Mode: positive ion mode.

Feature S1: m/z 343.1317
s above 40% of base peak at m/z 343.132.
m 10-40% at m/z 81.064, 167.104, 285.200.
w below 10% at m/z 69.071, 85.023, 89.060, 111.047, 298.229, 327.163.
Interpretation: Low-mass fragments fit 89.060 C4H9O2+, 69.071 C5H9+. No confident formula. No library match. RT 1058 s.

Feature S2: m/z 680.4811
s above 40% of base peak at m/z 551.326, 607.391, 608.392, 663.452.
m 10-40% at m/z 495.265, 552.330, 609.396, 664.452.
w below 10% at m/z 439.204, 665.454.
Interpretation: [M+NH4]+ of C42H63O4P; probably Tris(2,4-di-tert-butylphenyl)phosphate, CC(C)(C)c1ccc(OP(=O)(Oc2ccc(C(C)(C)C)cc2C(C)(C)C)Oc2ccc(C(C)(C)C)cc2C(C)(C)C)c(C(C)(C)C)c1 or a near isomer. Estimated probability 0.85. RT 1193 s.
Assigned peaks: 663.452 C42H64O4P+ loss of NH3; 607.391 C38H56O4P+ loss of C4H11N; 551.326 C34H48O4P+; 495.265 C30H40O4P+; 439.204 C26H32O4P+
Ranked candidates for C42H63O4P [M+NH4]+: Tris(2,4-di-tert-butylphenyl)phosphate, CC(C)(C)c1ccc(OP(=O)(Oc2ccc(C(C)(C)C)cc2C(C)(C)C)Oc2ccc(C(C)(C)C)cc2C(C)(C)C)c(C(C)(C)C)c1, p=0.40; other, p=0.60

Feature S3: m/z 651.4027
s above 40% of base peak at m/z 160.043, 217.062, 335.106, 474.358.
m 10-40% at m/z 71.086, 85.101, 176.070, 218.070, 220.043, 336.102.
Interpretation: Low-mass fragments fit 85.101 C6H13+, 71.086 C5H11+. No confident formula. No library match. RT 1096 s.

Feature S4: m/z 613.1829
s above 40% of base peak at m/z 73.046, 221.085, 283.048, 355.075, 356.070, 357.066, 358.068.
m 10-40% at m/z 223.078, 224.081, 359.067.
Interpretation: No confident formula. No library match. RT 1175 s.

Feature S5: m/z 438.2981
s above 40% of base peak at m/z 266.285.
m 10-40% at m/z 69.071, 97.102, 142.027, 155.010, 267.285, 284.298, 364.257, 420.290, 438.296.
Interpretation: Best ion formula, uncertain: C21H45NO6P+. This spectrum alone may not be enough to confirm it. Estimated probability 0.57. RT 1262 s.
Assigned peaks: 438.296 C21H45NO6P+ precursor; 266.285 C18H36N+; 155.010 C3H8O5P+; 142.027 C2H9NO4P+; 97.102 C7H13+

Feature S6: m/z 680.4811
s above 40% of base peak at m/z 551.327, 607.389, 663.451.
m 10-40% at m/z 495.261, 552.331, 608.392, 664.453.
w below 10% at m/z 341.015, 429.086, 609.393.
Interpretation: [M+NH4]+ of C42H63O4P; probably Tris(2,4-di-tert-butylphenyl)phosphate, CC(C)(C)c1ccc(OP(=O)(Oc2ccc(C(C)(C)C)cc2C(C)(C)C)Oc2ccc(C(C)(C)C)cc2C(C)(C)C)c(C(C)(C)C)c1 or a near isomer. Estimated probability 0.84. RT 1284 s.
Assigned peaks: 663.451 C42H64O4P+ loss of NH3; 607.389 C38H56O4P+ loss of C4H11N; 551.327 C34H48O4P+
Ranked candidates for C42H63O4P [M+NH4]+: Tris(2,4-di-tert-butylphenyl)phosphate, CC(C)(C)c1ccc(OP(=O)(Oc2ccc(C(C)(C)C)cc2C(C)(C)C)Oc2ccc(C(C)(C)C)cc2C(C)(C)C)c(C(C)(C)C)c1, p=0.39; other, p=0.61

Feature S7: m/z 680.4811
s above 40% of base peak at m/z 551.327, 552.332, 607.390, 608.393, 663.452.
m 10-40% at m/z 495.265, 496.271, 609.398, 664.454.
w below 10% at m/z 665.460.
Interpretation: [M+NH4]+ of C42H63O4P; probably Tris(2,4-di-tert-butylphenyl)phosphate, CC(C)(C)c1ccc(OP(=O)(Oc2ccc(C(C)(C)C)cc2C(C)(C)C)Oc2ccc(C(C)(C)C)cc2C(C)(C)C)c(C(C)(C)C)c1 or a near isomer. Likely class: Organic phosphoric acids and derivatives. Estimated probability 0.86. RT 1223 s.
Assigned peaks: 663.452 C42H64O4P+ loss of NH3; 607.390 C38H56O4P+ loss of C4H11N; 551.327 C34H48O4P+; 495.265 C30H40O4P+
Ranked candidates for C42H63O4P [M+NH4]+: Tris(2,4-di-tert-butylphenyl)phosphate, CC(C)(C)c1ccc(OP(=O)(Oc2ccc(C(C)(C)C)cc2C(C)(C)C)Oc2ccc(C(C)(C)C)cc2C(C)(C)C)c(C(C)(C)C)c1, p=0.40; other, p=0.60

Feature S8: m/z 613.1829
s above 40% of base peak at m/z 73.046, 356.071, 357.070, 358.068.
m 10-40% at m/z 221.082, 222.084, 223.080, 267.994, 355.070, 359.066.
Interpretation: No confident formula. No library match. RT 1140 s.

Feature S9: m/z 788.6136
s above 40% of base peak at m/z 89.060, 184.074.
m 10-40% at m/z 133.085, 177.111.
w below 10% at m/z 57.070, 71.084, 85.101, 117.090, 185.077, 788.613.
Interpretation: Low-mass fragments fit 89.060 C4H9O2+, 85.101 C6H13+, 57.070 C4H9+. No confident formula. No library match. RT 1160 s.

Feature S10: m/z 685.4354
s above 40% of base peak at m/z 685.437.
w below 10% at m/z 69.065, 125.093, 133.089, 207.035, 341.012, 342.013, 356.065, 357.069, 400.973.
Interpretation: The ion is C42H63NaO4P+. This ion alone may not settle the call. RT 1190 s.

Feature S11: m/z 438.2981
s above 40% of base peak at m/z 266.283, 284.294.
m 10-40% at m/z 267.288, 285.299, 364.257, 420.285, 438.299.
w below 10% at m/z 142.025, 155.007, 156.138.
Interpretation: Best ion formula, uncertain: C21H45NO6P+. This spectrum alone may not be enough to confirm it. Estimated probability 0.56. RT 1322 s.
Assigned peaks: 438.299 C21H45NO6P+ precursor; 284.294 C18H38NO+; 266.283 C18H36N+; 156.138 C9H18NO+

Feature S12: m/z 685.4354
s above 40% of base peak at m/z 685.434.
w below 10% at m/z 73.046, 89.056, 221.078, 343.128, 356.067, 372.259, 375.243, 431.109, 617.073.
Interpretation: No confident formula. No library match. RT 1056 s.

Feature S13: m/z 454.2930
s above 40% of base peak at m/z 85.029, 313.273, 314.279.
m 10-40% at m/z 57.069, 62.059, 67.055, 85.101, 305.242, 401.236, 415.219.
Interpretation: Likely the lipid LPE 16:0 (C21H44NO7P, [M+H]+). Estimated probability 0.76. RT 1060 s.
Assigned peaks: 313.273 C19H37O3+; 85.101 C6H13+; 85.029 C4H5O2+; 67.055 C5H7+; 62.059 C2H8NO+

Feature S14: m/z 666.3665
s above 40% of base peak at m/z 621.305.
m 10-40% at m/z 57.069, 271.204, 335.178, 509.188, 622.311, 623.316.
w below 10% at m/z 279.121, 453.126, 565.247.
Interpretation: Precursor loses C2H7N to 621.305. Low-mass fragments fit 57.069 C4H9+. No confident formula. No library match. RT 1168 s.

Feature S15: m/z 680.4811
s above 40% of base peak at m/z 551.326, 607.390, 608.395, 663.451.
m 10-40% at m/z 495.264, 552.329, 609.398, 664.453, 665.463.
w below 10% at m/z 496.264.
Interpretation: Tentatively Tris(2,4-di-tert-butylphenyl)phosphate, CC(C)(C)c1ccc(OP(=O)(Oc2ccc(C(C)(C)C)cc2C(C)(C)C)Oc2ccc(C(C)(C)C)cc2C(C)(C)C)c(C(C)(C)C)c1 or a related isomer (C42H63O4P, [M+NH4]+). Estimated probability 0.61. RT 1064 s.
Assigned peaks: 663.451 C42H64O4P+ loss of NH3; 607.390 C38H56O4P+ loss of C4H11N; 551.326 C34H48O4P+; 495.264 C30H40O4P+
Ranked candidates for C42H63O4P [M+NH4]+: Tris(2,4-di-tert-butylphenyl)phosphate, CC(C)(C)c1ccc(OP(=O)(Oc2ccc(C(C)(C)C)cc2C(C)(C)C)Oc2ccc(C(C)(C)C)cc2C(C)(C)C)c(C(C)(C)C)c1, p=0.47; other, p=0.53

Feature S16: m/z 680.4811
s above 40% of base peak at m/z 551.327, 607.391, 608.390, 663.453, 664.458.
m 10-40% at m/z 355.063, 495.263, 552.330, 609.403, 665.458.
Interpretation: Tentatively Tris(2,4-di-tert-butylphenyl)phosphate, CC(C)(C)c1ccc(OP(=O)(Oc2ccc(C(C)(C)C)cc2C(C)(C)C)Oc2ccc(C(C)(C)C)cc2C(C)(C)C)c(C(C)(C)C)c1 or a related isomer (C42H63O4P, [M+NH4]+). Likely class: Organic phosphoric acids and derivatives. Estimated probability 0.56. RT 1094 s.
Assigned peaks: 663.453 C42H64O4P+ loss of NH3; 607.391 C38H56O4P+ loss of C4H11N; 551.327 C34H48O4P+; 495.263 C30H40O4P+
Ranked candidates for C42H63O4P [M+NH4]+: Tris(2,4-di-tert-butylphenyl)phosphate, CC(C)(C)c1ccc(OP(=O)(Oc2ccc(C(C)(C)C)cc2C(C)(C)C)Oc2ccc(C(C)(C)C)cc2C(C)(C)C)c(C(C)(C)C)c1, p=0.47; other, p=0.53

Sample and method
Instrument: 6545 Q-TOF LC/MS
Run type: pooled QC
Dataset: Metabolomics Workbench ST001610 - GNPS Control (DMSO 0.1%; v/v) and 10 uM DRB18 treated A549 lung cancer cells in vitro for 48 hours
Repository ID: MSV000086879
